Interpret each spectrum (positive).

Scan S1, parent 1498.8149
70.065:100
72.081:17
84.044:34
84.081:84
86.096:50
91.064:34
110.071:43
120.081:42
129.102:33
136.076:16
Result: Small ions: 136.076 C8H10NO+, 129.102 C6H13N2O+, 120.081 C8H10N+, 110.071 C5H8N3+, 86.096 C5H12N+, 84.081 C5H10N+, 84.044 C4H6NO+, 72.081 C4H10N+, 70.065 C4H8N+. Often a marker: 136.076 (tyrosine immonium), 120.081 (phenylalanine immonium), 110.071 (histidine immonium); isomers are possible. Retention time: 5.6 min.

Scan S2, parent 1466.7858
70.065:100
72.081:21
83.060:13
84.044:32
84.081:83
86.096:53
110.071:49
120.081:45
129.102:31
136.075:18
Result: Small ions: 136.075 C8H10NO+, 129.102 C6H13N2O+, 120.081 C8H10N+, 110.071 C5H8N3+, 86.096 C5H12N+, 84.081 C5H10N+, 84.044 C4H6NO+, 83.060 C4H7N2+, 72.081 C4H10N+, 70.065 C4H8N+. Often a marker: 136.075 (tyrosine immonium), 120.081 (phenylalanine immonium), 110.071 (histidine immonium); isomers are possible. Retention time: 6.3 min.

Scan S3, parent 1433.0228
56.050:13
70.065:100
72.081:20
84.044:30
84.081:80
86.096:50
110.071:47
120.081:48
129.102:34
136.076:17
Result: Small ions: 136.076 C8H10NO+, 129.102 C6H13N2O+, 120.081 C8H10N+, 110.071 C5H8N3+, 86.096 C5H12N+, 84.081 C5H10N+, 84.044 C4H6NO+, 72.081 C4H10N+, 70.065 C4H8N+, 56.050 C3H6N+. Often a marker: 136.076 (tyrosine immonium), 120.081 (phenylalanine immonium), 110.071 (histidine immonium); isomers are possible. Retention time: 5.7 min.

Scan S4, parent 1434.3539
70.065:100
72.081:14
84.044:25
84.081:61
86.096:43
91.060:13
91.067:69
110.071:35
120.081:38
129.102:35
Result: Small ions: 129.102 C6H13N2O+, 120.081 C8H10N+, 110.071 C5H8N3+, 86.096 C5H12N+, 84.081 C5H10N+, 84.044 C4H6NO+, 72.081 C4H10N+, 70.065 C4H8N+. Often a marker: 120.081 (phenylalanine immonium), 110.071 (histidine immonium), 86.096 (leucine or isoleucine immonium); isomers are possible. Retention time: 6.1 min.

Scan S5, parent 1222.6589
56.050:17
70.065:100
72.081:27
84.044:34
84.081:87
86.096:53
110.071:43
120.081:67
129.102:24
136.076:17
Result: Small ions: 136.076 C8H10NO+, 129.102 C6H13N2O+, 120.081 C8H10N+, 110.071 C5H8N3+, 86.096 C5H12N+, 84.081 C5H10N+, 84.044 C4H6NO+, 72.081 C4H10N+, 70.065 C4H8N+, 56.050 C3H6N+. Often a marker: 136.076 (tyrosine immonium), 120.081 (phenylalanine immonium), 110.071 (histidine immonium); isomers are possible. Retention time: 5.5 min.

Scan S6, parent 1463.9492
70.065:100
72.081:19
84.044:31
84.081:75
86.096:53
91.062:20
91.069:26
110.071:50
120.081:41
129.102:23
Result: Small ions: 129.102 C6H13N2O+, 120.081 C8H10N+, 110.071 C5H8N3+, 86.096 C5H12N+, 84.081 C5H10N+, 84.044 C4H6NO+, 72.081 C4H10N+, 70.065 C4H8N+. Often a marker: 120.081 (phenylalanine immonium), 110.071 (histidine immonium), 86.096 (leucine or isoleucine immonium); isomers are possible. Retention time: 6.2 min.

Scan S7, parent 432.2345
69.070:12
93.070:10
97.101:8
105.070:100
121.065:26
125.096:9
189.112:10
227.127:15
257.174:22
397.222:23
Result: Small ions: 125.096 C8H13O+, 121.065 C8H9O+, 105.070 C8H9+, 97.101 C7H13+, 93.070 C7H9+, 69.070 C5H9+. Tentative formulas, best first: C19H34N3O8+ (score 0.15, explains 90%). Retention time: 6.2 min.

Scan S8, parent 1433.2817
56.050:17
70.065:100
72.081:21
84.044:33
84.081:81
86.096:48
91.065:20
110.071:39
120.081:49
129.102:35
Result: Small ions: 129.102 C6H13N2O+, 120.081 C8H10N+, 110.071 C5H8N3+, 86.096 C5H12N+, 84.081 C5H10N+, 84.044 C4H6NO+, 72.081 C4H10N+, 70.065 C4H8N+, 56.050 C3H6N+. Often a marker: 120.081 (phenylalanine immonium), 110.071 (histidine immonium), 86.096 (leucine or isoleucine immonium); isomers are possible. Retention time: 6.2 min.

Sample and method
Organism: Mus musculus
Acquired on: Q Exactive
Preparation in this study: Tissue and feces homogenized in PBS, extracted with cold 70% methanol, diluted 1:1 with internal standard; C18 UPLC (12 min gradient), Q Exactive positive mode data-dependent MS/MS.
Extract: 70% methanol
Genotype: wild type
Material: blood serum
Data set: BAAT knockout mouse metabolome
